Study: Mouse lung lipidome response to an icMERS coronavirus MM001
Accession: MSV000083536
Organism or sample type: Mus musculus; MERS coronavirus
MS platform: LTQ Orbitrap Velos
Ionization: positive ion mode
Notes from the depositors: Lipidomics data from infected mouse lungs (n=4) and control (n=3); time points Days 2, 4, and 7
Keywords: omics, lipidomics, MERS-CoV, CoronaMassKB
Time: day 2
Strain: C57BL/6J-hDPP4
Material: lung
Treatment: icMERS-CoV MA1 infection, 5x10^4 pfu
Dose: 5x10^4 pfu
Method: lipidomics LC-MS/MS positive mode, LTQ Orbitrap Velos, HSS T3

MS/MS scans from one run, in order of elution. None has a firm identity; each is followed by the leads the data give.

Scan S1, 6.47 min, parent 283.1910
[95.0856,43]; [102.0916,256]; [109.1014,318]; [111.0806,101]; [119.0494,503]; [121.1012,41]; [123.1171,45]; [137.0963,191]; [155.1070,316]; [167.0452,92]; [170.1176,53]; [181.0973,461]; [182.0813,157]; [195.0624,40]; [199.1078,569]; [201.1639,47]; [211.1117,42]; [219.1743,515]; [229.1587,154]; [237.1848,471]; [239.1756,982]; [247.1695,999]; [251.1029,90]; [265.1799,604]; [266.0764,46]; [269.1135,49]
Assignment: Best ion formula, uncertain: C16H27O4+. (p = 0.90).
Annotated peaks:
m/z 95.0856 C7H11+
m/z 109.1014 C8H13+
m/z 111.0806 C7H11O+
m/z 119.0494 C8H7O+
m/z 121.1012 C9H13+
m/z 123.1171 C9H15+
m/z 137.0963 C9H13O+
m/z 155.1070 C9H15O2+
m/z 201.1639 C15H21+ (loss of CH6O4)
m/z 219.1743 C15H23O+ (loss of CH2O2 + H2O)
m/z 229.1587 C16H21O+ (loss of 3 H2O)
m/z 237.1848 C15H25O2+ (loss of CH2O2)
m/z 247.1695 C16H23O2+ (loss of 2 H2O)
m/z 265.1799 C16H25O3+ (loss of H2O)

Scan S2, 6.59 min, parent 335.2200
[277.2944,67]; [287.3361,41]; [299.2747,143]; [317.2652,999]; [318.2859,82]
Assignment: Best ion formula, uncertain: C20H31O4+. A better scan would help confirm this. Much of the strong signal is not assigned to this ion.

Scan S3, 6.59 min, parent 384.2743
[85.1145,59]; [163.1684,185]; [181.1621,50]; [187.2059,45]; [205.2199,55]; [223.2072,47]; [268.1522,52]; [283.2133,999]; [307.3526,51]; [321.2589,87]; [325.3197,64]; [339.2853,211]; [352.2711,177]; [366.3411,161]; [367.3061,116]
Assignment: Best ion formula, uncertain: C21H38NO5+. (p = 0.66).
Annotated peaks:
m/z 187.2059 C12H27O+
m/z 223.2072 C15H27O+

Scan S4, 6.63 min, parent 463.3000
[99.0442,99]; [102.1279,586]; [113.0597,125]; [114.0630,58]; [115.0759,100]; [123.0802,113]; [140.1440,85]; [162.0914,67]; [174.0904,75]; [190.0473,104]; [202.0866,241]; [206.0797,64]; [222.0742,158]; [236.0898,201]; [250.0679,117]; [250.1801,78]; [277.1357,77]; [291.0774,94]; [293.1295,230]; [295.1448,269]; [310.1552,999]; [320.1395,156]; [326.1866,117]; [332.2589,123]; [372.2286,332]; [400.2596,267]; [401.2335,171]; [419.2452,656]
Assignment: Small ions: 140.1440 C9H18N+, 102.1279 C6H16N+. Formula: undetermined. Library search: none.

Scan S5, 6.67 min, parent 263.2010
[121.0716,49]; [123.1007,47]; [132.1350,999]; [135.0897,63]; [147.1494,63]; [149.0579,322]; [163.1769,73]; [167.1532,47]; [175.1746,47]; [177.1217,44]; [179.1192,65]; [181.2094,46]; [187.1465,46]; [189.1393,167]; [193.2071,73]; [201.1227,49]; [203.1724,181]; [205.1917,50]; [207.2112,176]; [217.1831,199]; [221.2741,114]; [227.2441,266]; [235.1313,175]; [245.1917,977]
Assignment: Ion formula C17H27O2+; adduct and structure open. A better scan would help confirm this. Much of the strong signal is not assigned to this ion.

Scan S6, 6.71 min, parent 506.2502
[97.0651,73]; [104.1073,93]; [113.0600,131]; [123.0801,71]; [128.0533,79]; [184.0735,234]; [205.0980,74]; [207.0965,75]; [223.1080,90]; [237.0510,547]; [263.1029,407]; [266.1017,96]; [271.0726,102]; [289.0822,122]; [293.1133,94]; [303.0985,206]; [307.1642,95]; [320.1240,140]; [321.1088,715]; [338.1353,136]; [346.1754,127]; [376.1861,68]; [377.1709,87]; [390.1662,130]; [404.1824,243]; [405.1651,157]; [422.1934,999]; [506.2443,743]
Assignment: Small ions: 104.1073 C5H14NO+. Candidate ion formulas, none certain: C23H41NO9P+ (100% of fragment height). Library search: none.

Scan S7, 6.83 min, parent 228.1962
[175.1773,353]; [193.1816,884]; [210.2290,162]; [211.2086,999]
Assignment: Ion formula C13H26NO2+; adduct and structure open. A better scan would help confirm this. Much of the strong signal is not assigned to this ion.

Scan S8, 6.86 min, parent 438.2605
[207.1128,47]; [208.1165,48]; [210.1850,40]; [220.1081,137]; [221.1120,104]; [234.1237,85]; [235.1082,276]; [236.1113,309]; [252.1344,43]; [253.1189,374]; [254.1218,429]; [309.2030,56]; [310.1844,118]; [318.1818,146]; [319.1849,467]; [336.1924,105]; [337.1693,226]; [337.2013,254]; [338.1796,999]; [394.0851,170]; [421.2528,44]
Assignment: Best ion formula, uncertain: C22H36N3O6+. This ion alone may not settle the call. (p = 0.74).
Annotated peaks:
m/z 207.1128 C11H15N2O2+
m/z 208.1165 C8H18NO5+
m/z 210.1850 C13H24NO+
m/z 220.1081 C11H14N3O2+
m/z 221.1120 C8H17N2O5+
m/z 234.1237 C12H16N3O2+
m/z 235.1082 C12H15N2O3+
m/z 236.1113 C9H18NO6+
m/z 252.1344 C12H18N3O3+
m/z 253.1189 C12H17N2O4+
m/z 309.2030 C13H29N2O6+
m/z 318.1818 C17H24N3O3+
m/z 319.1849 C14H27N2O6+
m/z 336.1924 C17H26N3O4+
m/z 337.2013 C19H29O5+

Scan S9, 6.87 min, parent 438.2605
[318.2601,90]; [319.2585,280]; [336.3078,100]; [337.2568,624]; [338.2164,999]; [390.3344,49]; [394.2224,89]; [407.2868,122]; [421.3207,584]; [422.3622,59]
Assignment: Best ion formula, uncertain: C22H36N3O6+. This ion alone may not settle the call. Much of the strong signal is not assigned to this ion.

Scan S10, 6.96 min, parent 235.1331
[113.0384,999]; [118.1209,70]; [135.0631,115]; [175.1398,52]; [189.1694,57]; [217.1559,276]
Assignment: Likely formula C14H18O3 ([M+H]+, ion C14H19O3+). A better scan would help confirm this. (p = 0.84).
Annotated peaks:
m/z 113.0384 C9H5+

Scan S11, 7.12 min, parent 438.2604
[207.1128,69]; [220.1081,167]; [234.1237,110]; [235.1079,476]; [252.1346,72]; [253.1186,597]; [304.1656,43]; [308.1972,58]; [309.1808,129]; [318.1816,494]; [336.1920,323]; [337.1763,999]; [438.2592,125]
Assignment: Likely formula C22H35N3O6 ([M+H]+, ion C22H36N3O6+). Likely class: Carboxylic acids and derivatives. (p = 0.82).
Annotated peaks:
m/z 207.1128 C11H15N2O2+
m/z 220.1081 C11H14N3O2+
m/z 234.1237 C12H16N3O2+
m/z 235.1079 C12H15N2O3+
m/z 252.1346 C12H18N3O3+
m/z 253.1186 C12H17N2O4+
m/z 304.1656 C16H22N3O3+
m/z 308.1972 C16H26N3O3+
m/z 309.1808 C16H25N2O4+
m/z 318.1816 C17H24N3O3+
m/z 336.1920 C17H26N3O4+
m/z 337.1763 C17H25N2O5+
m/z 438.2592 precursor

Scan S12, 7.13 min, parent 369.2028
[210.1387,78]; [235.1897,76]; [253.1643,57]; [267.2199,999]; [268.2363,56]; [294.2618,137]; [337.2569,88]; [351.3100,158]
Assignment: Best ion formula, uncertain: C21H30NaO4+. This ion alone may not settle the call. Much of the strong signal is not assigned to this ion.

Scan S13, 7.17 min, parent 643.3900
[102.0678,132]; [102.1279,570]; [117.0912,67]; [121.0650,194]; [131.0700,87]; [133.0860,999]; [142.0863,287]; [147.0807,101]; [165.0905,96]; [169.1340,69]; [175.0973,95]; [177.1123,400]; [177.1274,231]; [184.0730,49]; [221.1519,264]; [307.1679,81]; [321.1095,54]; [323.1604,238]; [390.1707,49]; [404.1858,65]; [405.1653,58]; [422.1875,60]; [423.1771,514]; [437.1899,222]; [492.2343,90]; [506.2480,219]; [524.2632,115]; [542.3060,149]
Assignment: Best ion formula, uncertain: C30H59O14+. (p = 0.53).
Structure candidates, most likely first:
0.10 HO-PEG15-OH, OCCOCCOCCOCCOCCOCCOCCOCCOCCOCCOCCOCCOCCOCCOCCO as [M+H-2H2O]+
0.04 CCCCCC(=O)OCCOCCOCCOCCOCCOCCOCCOCCOCCOCCOCCC(=O)OC as [M+H]+
0.04 CCCCCC(=O)OCCOCCOCCOCCOCCOCCOCCOCCOCCOCCOCCOC(C)=O as [M+H]+
0.82 none of these
Annotated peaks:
m/z 117.0912 C6H13O2+
m/z 121.0650 C8H9O+
m/z 131.0700 C6H11O3+
m/z 133.0860 C6H13O3+
m/z 147.0807 C10H11O+
m/z 165.0905 C10H13O2+
m/z 175.0973 C8H15O4+
m/z 177.1123 C8H17O4+
m/z 177.1274 C12H17O+
m/z 221.1519 C14H21O2+
m/z 307.1679 C21H23O2+
m/z 437.1899 C15H33O14+

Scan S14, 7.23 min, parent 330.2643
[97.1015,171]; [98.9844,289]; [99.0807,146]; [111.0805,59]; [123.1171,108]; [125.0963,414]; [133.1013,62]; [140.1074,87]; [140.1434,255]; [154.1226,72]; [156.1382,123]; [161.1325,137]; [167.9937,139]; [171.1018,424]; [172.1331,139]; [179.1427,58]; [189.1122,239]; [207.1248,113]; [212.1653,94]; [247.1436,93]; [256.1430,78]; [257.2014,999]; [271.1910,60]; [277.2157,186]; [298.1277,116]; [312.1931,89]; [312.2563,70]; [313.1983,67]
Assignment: Likely formula C18H35NO4 ([M+H]+, ion C18H36NO4+). Likely class: Fatty Acyls. (p = 0.75).
Annotated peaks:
m/z 97.1015 C7H13+
m/z 99.0807 C6H11O+
m/z 111.0805 C7H11O+
m/z 123.1171 C9H15+
m/z 125.0963 C8H13O+
m/z 133.1013 C10H13+
m/z 140.1074 C8H14NO+
m/z 140.1434 C9H18N+
m/z 154.1226 C9H16NO+
m/z 156.1382 C9H18NO+
m/z 161.1325 C12H17+
m/z 171.1018 C9H15O3+
m/z 172.1331 C9H18NO2+
m/z 179.1427 C12H19O+
m/z 189.1122 C9H17O4+
m/z 212.1653 C12H22NO2+
m/z 271.1910 C15H27O4+ (loss of C3H9N)
m/z 277.2157 C18H29O2+ (loss of 2 H2O + NH3)

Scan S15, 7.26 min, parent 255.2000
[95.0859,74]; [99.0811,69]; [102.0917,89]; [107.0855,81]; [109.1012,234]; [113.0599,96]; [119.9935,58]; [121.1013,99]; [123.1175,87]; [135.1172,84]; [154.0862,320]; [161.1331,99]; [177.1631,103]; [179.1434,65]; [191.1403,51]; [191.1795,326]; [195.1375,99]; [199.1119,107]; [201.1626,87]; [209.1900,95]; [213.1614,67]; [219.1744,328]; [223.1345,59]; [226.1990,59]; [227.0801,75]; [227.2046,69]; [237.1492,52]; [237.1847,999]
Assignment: Formula: undetermined. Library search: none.

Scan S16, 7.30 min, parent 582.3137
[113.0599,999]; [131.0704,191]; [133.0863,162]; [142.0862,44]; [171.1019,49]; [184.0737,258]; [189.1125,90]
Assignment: Candidate ion formulas, none certain: C26H48NO13+ (79% of fragment height). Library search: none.

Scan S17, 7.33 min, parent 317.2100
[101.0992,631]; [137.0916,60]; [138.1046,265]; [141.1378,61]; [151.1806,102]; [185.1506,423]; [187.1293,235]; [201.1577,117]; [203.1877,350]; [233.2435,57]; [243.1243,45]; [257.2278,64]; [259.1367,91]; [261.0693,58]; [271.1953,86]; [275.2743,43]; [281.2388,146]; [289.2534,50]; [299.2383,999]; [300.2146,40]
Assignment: Best ion formula, uncertain: C20H29O3+. A better scan would help confirm this. Much of the strong signal is not assigned to this ion.

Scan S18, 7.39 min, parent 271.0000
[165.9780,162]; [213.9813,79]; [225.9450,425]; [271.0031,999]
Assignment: Likely inorganic or metal-containing ion. (p = 0.80)

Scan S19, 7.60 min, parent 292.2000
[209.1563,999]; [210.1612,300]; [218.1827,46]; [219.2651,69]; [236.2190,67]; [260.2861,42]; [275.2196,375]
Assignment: Ion formula C16H26N3O2+; adduct and structure open. A better scan would help confirm this.
